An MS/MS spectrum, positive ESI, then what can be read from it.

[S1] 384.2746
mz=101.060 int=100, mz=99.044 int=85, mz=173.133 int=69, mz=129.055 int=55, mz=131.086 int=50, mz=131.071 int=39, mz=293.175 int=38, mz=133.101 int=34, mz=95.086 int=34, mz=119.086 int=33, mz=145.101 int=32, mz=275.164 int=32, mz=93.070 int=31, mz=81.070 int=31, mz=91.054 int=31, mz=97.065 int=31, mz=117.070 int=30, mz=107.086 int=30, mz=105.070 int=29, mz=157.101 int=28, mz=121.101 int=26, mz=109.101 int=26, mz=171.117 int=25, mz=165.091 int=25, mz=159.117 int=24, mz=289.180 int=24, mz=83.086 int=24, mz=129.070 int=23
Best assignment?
Likely formula C21H34O5 ([M+NH4]+, ion C21H38NO5+). Eluted at 9.7 min.

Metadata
Source given for the study: Ocean Environmental Samples
Instrument: Q Exactive
Study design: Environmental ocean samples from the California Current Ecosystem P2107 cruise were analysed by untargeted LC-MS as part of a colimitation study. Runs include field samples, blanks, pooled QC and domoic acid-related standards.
Method: Q Exactive
Dataset: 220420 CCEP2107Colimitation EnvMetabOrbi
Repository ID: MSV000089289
